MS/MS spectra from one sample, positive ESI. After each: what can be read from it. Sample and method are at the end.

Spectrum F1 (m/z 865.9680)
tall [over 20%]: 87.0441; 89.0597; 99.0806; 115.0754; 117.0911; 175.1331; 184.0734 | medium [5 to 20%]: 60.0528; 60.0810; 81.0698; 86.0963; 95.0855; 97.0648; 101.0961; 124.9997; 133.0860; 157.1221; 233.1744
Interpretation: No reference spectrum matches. No confident formula. Small ions: 157.1221 C9H17O2+, 133.0860 C6H13O3+, 117.0911 C6H13O2+, 115.0754 C6H11O2+, 101.0961 C6H13O+, 99.0806 C6H11O+, 97.0648 C6H9O+, 95.0855 C7H11+, 89.0597 C4H9O2+, 87.0441 C4H7O2+, 86.0963 C5H12N+, 81.0698 C6H9+, 60.0810 C3H10N+. Commonly read as 133.0860 (polyethylene glycol unit), 89.0597 (polyethylene glycol unit), though other structures fit. Eluted at 266 s.

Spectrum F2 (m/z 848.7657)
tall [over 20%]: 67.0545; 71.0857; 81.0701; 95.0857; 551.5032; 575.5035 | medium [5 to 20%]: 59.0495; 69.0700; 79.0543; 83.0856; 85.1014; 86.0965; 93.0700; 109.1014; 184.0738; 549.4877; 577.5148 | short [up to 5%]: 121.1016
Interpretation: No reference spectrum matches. No confident formula. Small ions: 109.1014 C8H13+, 95.0857 C7H11+, 93.0700 C7H9+, 86.0965 C5H12N+, 85.1014 C6H13+, 83.0856 C6H11+, 81.0701 C6H9+, 79.0543 C6H7+, 71.0857 C5H11+, 69.0700 C5H9+, 67.0545 C5H7+, 59.0495 C3H7O+. Eluted at 331 s.

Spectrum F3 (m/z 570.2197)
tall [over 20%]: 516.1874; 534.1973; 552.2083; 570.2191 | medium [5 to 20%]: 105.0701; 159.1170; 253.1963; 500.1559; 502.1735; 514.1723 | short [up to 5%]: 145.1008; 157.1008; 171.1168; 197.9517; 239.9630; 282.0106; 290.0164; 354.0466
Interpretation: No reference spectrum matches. No confident formula. Precursor loses H2O to 552.2083, 2 H2O to 534.1973, 3 H2O to 516.1874. Small ions: 159.1170 C12H15+, 105.0701 C8H9+. Eluted at 359 s.

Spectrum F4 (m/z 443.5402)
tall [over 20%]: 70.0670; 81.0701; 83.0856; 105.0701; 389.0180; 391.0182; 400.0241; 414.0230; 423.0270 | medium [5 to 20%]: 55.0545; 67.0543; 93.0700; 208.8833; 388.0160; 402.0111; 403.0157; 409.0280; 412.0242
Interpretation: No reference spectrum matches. No confident formula. Small ions: 105.0701 C8H9+, 93.0700 C7H9+, 83.0856 C6H11+, 81.0701 C6H9+, 67.0543 C5H7+, 55.0545 C4H7+. Eluted at 365 s.

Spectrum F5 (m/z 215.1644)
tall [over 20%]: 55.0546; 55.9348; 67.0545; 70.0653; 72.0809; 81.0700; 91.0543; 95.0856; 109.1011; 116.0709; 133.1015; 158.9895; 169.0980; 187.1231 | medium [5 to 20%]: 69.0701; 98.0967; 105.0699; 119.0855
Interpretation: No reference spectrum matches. No confident formula. Small ions: 109.1011 C8H13+, 95.0856 C7H11+, 81.0700 C6H9+, 69.0701 C5H9+, 67.0545 C5H7+, 55.0546 C4H7+. Eluted at 415 s.

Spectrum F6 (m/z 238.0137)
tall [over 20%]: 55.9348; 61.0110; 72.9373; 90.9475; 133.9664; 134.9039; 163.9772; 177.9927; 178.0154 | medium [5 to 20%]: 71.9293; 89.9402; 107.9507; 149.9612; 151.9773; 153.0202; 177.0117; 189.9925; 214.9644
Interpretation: Likely inorganic or metal-containing ion. Estimated probability 0.80. Eluted at 432 s.

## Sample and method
Organism or sample type: Mus musculus
MS platform: Q Exactive
Study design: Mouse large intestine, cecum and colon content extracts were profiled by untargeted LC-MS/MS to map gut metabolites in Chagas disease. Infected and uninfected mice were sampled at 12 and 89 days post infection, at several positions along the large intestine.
Preparation in this study: Aqueous-organic mixed extraction of frozen tissue; reverse phase C8 LC, Q Exactive Plus, positive ESI, data-dependent MS2; sulfadimethoxine and sulfachloropyridazine internal standards.
Time: 12 days post infection
Method: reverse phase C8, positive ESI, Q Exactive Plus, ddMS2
Material: colon contents
Treatment: uninfected control
Project: Mice GIMap Large-Intestine Positive
MassIVE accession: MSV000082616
